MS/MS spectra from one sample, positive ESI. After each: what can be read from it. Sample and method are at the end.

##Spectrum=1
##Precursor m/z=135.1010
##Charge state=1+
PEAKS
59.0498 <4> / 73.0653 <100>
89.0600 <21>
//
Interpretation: Likely 2-(2-Ethoxyethoxy)ethanol, CCOCCOCCO (C6H14O3, [M+H]+). Class: Organooxygen compounds. Confidence 0.80. Eluted at 10.3 min.
Possible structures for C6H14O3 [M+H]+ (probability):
  2-(2-Ethoxyethoxy)ethanol, CCOCCOCCO, p=0.80
  none of these, p=0.20

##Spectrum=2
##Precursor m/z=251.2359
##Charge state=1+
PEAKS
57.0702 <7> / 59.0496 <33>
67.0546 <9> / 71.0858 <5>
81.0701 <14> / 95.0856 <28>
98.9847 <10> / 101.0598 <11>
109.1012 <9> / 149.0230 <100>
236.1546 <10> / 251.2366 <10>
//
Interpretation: Ion formula probably C17H31O+. Some main peaks are unassigned, so the spectrum may be mixed. Eluted at 10.3 min.

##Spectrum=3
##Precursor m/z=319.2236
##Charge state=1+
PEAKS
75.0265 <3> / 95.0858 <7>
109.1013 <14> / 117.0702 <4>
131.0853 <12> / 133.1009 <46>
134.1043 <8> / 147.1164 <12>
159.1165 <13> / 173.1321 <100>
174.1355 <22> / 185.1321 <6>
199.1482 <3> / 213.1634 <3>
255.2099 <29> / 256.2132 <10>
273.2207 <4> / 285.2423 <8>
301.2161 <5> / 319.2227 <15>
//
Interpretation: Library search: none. Formula: undetermined. Fragments with one fitting formula: 109.1013 C8H13+, 95.0858 C7H11+. Eluted at 10.3 min.

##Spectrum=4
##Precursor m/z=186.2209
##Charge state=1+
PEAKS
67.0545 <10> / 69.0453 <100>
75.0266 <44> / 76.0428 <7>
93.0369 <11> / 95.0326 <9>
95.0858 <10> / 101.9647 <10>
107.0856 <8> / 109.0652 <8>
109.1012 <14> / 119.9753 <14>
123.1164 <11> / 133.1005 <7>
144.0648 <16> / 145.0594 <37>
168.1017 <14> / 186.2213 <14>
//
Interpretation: Ion formula probably C12H28N+. A better scan would help confirm this. Some main peaks are unassigned, so the spectrum may be mixed. Eluted at 10.3 min.

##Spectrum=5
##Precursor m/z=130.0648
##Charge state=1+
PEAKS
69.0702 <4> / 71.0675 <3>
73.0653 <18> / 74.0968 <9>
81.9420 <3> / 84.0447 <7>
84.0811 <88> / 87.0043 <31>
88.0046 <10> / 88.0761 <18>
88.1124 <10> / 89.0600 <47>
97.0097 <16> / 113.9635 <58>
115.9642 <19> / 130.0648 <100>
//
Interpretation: Ion formula probably C9H8N+. The call may need more than this one scan. Some main peaks are unassigned, so the spectrum may be mixed. Eluted at 10.3 min.

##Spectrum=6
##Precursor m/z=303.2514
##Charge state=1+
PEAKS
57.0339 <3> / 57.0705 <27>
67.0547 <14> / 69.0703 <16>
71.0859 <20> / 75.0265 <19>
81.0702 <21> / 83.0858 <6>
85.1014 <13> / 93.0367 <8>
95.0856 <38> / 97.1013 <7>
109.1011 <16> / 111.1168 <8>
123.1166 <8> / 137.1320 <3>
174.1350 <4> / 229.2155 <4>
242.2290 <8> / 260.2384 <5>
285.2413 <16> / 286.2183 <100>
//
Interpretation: The ion is C17H35O4+. Class: Glycerolipids. Confidence 1.00. Eluted at 10.3 min.

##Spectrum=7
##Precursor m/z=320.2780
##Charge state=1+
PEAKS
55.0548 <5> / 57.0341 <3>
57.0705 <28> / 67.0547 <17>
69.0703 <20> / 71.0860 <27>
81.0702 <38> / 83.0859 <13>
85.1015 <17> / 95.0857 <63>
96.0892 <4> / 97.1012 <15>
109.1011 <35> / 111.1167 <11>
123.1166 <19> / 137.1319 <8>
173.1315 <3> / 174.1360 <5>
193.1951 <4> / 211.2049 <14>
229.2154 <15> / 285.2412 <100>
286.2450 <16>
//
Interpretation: Likely formula C17H34O4 ([M+NH4]+, ion C17H38NO4+). Class: Glycerolipids. Confidence 0.99. Eluted at 10.3 min.

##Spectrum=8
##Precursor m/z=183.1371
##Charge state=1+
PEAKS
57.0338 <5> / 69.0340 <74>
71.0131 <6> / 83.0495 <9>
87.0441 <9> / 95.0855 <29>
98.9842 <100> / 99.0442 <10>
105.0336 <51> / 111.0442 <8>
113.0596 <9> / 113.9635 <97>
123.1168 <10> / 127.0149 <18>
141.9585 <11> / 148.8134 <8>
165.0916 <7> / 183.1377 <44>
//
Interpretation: Ion formula probably C11H19O2+. Some main peaks are unassigned, so the spectrum may be mixed. Eluted at 10.3 min.

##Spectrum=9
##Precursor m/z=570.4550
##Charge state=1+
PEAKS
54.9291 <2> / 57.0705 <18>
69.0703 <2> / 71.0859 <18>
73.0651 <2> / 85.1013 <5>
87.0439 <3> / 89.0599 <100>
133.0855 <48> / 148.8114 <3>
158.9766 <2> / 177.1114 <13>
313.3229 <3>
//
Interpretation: [M+NH4]+ of C29H60O9; a weak lead is CCCCCCCCCCCCCOCCOCCOCCOCCOCCOCCOCCOCCO or something close to it. Class: Organooxygen compounds. Confidence 0.55. Eluted at 10.3 min.
Possible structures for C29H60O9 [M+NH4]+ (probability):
  CCCCCCCCCCCCCOCCOCCOCCOCCOCCOCCOCCOCCO, p=0.55
  CC(C)CCCCCCCCCCOCCOCCOCCOCCOCCOCCOCCOCCO, p=0.05
  CCCCCCCCCCCC(C)OCCOCCOCCOCCOCCOCCOCCOCCO, p=0.04
  none of these, p=0.36

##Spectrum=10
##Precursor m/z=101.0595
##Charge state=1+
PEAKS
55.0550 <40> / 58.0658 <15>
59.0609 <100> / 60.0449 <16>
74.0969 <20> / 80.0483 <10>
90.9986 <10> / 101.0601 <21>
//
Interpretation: The ion is C5H9O2+. Some main peaks are unassigned, so the spectrum may be mixed. Eluted at 10.4 min.

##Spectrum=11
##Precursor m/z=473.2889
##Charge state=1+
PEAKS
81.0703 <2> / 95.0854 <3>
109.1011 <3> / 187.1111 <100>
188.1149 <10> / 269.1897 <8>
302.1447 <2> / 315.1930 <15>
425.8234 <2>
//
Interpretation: Ion formula probably C28H41O6+. A better scan would help confirm this. Confidence 0.80. Eluted at 10.4 min.

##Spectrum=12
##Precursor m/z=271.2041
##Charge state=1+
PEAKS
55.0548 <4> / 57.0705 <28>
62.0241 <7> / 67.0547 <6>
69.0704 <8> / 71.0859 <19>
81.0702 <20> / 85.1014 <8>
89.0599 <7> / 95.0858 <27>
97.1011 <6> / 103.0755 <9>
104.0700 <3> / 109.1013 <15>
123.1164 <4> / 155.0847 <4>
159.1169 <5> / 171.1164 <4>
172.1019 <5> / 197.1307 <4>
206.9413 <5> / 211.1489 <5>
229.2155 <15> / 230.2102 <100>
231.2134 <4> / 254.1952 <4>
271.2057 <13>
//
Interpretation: Ion formula probably C19H27O+. Eluted at 10.4 min.

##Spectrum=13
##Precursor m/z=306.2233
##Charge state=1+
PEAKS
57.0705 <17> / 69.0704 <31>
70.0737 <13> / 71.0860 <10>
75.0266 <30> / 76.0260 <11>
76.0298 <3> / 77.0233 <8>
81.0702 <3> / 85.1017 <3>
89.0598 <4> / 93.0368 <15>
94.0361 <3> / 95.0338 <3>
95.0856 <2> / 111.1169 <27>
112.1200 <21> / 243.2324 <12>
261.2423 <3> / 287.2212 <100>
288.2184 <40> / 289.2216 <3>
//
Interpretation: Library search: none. Formula: undetermined. Fragments with one fitting formula: 111.1169 C8H15+, 77.0233 C2H5O3+, 71.0860 C5H11+, 69.0704 C5H9+, 57.0705 C4H9+. Eluted at 10.4 min.

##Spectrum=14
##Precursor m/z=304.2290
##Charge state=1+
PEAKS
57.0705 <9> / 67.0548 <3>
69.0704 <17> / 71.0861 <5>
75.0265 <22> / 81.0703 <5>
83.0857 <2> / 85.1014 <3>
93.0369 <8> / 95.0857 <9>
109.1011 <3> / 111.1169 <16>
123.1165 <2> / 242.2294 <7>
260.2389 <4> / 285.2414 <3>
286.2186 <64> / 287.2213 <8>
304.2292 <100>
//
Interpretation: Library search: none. Ranked ion formulas (unconfirmed): C16H34NO2S+ 0.63. Top candidate: [M+H]+ of C16H33NO2S. Losses from the precursor: H2O to 286.2186. Fragments with one fitting formula: 111.1169 C8H15+, 95.0857 C7H11+, 81.0703 C6H9+, 69.0704 C5H9+, 57.0705 C4H9+. Eluted at 10.5 min.

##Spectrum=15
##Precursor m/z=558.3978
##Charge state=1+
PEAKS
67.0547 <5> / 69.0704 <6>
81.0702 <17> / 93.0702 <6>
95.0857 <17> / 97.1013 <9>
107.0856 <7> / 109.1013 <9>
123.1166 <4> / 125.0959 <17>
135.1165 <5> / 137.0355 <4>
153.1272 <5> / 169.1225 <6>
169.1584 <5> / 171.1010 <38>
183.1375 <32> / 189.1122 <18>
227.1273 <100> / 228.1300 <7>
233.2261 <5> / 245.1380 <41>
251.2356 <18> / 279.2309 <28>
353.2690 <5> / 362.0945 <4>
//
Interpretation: Likely formula C30H52O8 ([M+NH4]+, ion C30H56NO8+). Confidence 0.75. Eluted at 10.5 min.

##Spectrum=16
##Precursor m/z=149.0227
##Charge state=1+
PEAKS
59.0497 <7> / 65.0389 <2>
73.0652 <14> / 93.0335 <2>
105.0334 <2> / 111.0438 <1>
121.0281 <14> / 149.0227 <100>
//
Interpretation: The ion is C8H5O3+. Eluted at 10.5 min.

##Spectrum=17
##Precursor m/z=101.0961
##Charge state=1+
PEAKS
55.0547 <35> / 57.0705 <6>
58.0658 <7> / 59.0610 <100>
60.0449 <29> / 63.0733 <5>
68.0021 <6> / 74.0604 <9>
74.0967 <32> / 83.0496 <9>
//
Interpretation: Likely formula C6H12O ([M+H]+, ion C6H13O+). Some main peaks are unassigned, so the spectrum may be mixed. Eluted at 10.5 min.

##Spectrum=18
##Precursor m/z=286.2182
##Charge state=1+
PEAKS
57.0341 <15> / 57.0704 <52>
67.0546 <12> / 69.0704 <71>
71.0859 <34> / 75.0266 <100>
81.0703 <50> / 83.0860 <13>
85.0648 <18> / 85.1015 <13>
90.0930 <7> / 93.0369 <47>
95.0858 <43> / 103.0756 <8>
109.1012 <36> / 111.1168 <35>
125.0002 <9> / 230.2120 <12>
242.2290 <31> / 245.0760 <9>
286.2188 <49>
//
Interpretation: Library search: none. Ranked ion formulas (unconfirmed): C16H32NOS+ 0.78. Top candidate: [M+H]+ of C16H31NOS. Fragments with one fitting formula: 109.1012 C8H13+, 95.0858 C7H11+, 81.0703 C6H9+, 69.0704 C5H9+, 57.0704 C4H9+. Eluted at 10.5 min.

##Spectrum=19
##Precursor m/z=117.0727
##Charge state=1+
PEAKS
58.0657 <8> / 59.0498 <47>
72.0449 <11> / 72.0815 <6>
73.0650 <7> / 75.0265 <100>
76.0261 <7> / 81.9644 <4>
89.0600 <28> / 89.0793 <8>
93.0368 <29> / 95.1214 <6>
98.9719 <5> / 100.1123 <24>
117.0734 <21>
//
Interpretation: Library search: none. Formula: undetermined. Losses from the precursor: C3H6 to 75.0265. Eluted at 10.5 min.

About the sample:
The study covers: Bacteria, Fungi
Instrument: Q Exactive Plus
Setting: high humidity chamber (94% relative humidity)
Material: building material coupon swab
Data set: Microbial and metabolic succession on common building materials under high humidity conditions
Keywords: metabolomics, built environment
Repository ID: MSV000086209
